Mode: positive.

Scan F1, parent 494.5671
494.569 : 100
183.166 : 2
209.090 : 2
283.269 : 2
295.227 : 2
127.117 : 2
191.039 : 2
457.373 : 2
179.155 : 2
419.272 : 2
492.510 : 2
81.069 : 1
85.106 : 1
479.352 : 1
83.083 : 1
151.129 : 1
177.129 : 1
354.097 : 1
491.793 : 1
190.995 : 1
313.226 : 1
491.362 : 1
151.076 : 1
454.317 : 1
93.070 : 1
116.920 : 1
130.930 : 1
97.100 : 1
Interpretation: Ion formula probably C34H72N+. Eluted at 466 s.

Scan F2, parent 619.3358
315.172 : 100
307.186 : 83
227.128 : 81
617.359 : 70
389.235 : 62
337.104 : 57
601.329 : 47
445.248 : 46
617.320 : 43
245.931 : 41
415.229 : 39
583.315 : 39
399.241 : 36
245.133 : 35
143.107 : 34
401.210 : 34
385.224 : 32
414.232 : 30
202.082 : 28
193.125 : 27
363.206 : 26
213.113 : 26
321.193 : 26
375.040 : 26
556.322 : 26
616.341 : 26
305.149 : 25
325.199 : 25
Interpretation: Precursor loses 2 H2O to 583.315. Tentative formulas, best first: C31H47N4O9+, score 0.12. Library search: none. Eluted at 282 s.

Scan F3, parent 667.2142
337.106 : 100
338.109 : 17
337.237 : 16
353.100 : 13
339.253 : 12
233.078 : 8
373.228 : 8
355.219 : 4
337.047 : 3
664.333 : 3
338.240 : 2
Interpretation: Tentative formulas, best first: C31H40O14P+, score 0.11. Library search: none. Eluted at 328 s.

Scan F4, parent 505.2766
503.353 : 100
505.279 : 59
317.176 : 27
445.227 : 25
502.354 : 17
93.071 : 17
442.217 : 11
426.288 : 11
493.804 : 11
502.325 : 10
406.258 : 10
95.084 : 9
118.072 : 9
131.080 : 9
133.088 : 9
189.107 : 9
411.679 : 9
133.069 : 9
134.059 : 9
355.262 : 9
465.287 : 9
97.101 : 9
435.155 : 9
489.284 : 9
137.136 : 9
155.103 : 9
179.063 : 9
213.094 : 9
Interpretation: By mass alone: 97.101 C7H13+, 93.071 C7H9+. No confident formula. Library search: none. Eluted at 303 s.

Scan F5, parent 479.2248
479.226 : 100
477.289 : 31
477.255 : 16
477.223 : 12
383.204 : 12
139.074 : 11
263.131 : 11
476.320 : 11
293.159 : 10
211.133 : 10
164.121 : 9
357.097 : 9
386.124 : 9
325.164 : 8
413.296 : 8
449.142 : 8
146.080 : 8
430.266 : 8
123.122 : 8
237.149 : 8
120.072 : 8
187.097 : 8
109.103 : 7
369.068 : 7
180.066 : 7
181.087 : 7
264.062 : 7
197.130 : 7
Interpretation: By mass alone: 146.080 C6H12NO3+, 109.103 C8H13+. No confident formula. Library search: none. Eluted at 264 s.

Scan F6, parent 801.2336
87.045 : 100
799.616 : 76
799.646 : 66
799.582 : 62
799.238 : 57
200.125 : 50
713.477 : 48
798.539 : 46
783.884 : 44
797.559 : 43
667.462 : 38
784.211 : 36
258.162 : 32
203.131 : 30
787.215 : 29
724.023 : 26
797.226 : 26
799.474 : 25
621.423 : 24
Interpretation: Precursor loses NH3 to 784.211. By mass alone: 87.045 C4H7O2+. No confident formula. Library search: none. Eluted at 609 s.

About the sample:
Organism: Homo sapiens
Acquired on: maXis
Material: feces
Study: Danone fermentation study
Repository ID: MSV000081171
